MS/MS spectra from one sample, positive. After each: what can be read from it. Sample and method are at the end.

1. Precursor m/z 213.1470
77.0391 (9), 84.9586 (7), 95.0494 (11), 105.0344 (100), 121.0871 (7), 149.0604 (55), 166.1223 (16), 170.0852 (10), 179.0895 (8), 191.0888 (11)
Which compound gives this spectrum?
Best ion formula, uncertain: C12H21O3+. Estimated probability 0.81. Observed at 261 s.
Peak formulas, by exact mass: 77.0391 C6H5+; 95.0494 C6H7O+; 105.0344 C7H5O+; 121.0871 C5H13O3+ loss of C7H8

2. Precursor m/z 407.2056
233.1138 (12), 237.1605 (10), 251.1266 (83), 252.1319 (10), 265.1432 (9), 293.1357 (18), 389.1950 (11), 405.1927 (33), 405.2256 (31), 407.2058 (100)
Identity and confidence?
C20H32NaO7+; most likely C20H32O7 as [M+Na]+. No structure assigned. A better scan would help confirm this. Estimated probability 0.76. Observed at 250 s.
Peak formulas, by exact mass: 233.1138 C12H18NaO3+; 389.1950 C20H30NaO6+ loss of H2O; 407.2058 C20H32NaO7+ precursor

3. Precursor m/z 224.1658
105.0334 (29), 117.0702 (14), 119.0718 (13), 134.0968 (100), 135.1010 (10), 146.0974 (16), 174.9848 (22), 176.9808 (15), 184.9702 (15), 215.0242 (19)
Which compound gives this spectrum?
C13H22NO2+; most likely C13H21NO2 as [M+H]+. No structure assigned. Estimated probability 0.71. Observed at 273 s.
Peak formulas, by exact mass: 105.0334 C7H5O+; 117.0702 C9H9+; 134.0968 C9H12N+ loss of C4H10O2; 146.0974 C10H12N+ loss of C3H10O2

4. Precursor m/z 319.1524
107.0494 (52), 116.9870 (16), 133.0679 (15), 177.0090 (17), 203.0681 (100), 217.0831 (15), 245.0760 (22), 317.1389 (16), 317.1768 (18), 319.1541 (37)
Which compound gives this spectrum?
Best ion formula, uncertain: C18H23O5+. A better scan would help confirm this. Much of the strong signal is not assigned to this ion. Observed at 258 s.

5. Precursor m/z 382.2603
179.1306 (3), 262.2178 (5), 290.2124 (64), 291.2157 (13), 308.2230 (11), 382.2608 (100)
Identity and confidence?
C21H36NO5+; most likely C21H35NO5 as [M+H]+. No structure assigned. Estimated probability 0.88. Observed at 242 s.
Peak formulas, by exact mass: 262.2178 C17H28NO+; 290.2124 C18H28NO2+ loss of C3H8O3; 308.2230 C18H30NO3+ loss of C3H6O2; 382.2608 C21H36NO5+ precursor

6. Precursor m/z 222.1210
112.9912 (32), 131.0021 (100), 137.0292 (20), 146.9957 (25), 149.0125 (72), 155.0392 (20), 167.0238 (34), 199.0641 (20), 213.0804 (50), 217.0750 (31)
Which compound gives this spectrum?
No confident match or formula. Observed at 266 s.

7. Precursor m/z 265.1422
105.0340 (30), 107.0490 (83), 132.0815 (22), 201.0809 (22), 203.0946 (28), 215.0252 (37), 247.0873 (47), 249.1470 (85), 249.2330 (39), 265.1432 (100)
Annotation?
Best ion formula, uncertain: C15H21O4+. A better scan would help confirm this. Much of the strong signal is not assigned to this ion. Observed at 250 s.

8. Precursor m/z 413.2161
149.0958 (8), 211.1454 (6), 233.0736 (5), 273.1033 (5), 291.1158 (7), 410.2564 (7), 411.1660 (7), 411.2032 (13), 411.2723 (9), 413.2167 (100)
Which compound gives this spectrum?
Best ion formula, uncertain: C19H34NaO8+. This ion alone may not settle the call. Observed at 263 s.

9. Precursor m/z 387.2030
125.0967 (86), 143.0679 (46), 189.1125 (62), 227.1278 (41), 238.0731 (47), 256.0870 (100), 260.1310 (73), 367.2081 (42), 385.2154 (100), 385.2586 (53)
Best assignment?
Unassigned. Observed at 262 s.

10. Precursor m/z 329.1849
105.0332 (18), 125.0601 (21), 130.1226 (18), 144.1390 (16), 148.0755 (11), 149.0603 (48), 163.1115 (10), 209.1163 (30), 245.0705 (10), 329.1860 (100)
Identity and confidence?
Candidate ion formulas, none certain: C19H25N2O3+ 0.12. Observed at 261 s.

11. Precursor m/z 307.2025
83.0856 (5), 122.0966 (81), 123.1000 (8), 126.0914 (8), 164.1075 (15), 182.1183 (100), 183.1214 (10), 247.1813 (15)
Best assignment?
Best ion formula, uncertain: C17H27N2O3+. Estimated probability 0.51. Observed at 259 s.
Peak formulas, by exact mass: 83.0856 C6H11+; 122.0966 C8H12N+; 126.0914 C7H12NO+; 164.1075 C10H14NO+; 182.1183 C10H16NO2+; 247.1813 C15H23N2O+ loss of C2H4O2

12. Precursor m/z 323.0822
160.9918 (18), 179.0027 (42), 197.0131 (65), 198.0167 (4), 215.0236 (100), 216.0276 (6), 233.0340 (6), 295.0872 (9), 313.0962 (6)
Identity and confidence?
Candidate ion formulas, none certain: C13H15N4O4S+ 0.42. Observed at 276 s.

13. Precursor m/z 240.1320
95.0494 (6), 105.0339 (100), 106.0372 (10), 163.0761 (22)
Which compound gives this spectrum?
Candidate ion formulas, none certain: C11H18N3O3+ 0.09. Observed at 272 s.

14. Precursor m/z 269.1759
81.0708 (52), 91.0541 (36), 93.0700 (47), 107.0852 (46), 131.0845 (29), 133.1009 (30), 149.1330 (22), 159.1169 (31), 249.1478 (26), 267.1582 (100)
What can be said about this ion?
Best ion formula, uncertain: C15H25O4+. A better scan would help confirm this. Estimated probability 0.77. Observed at 266 s.
Peak formulas, by exact mass: 81.0708 C6H9+; 91.0541 C7H7+; 93.0700 C7H9+; 107.0852 C8H11+; 131.0845 C10H11+; 133.1009 C10H13+; 149.1330 C11H17+; 159.1169 C12H15+

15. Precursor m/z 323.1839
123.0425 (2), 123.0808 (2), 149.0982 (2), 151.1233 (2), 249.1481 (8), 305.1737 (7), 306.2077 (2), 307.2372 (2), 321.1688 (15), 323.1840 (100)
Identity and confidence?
Best ion formula, uncertain: C16H28NaO5+. A better scan would help confirm this. Observed at 245 s.

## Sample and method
Organism: Homo sapiens
Acquired on: impact
Extract: methanol-water (1:1)
Clinical group: type 1 diabetes
Method: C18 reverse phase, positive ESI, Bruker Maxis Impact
Material: feces
Data set: SEED Grants - - Fecal
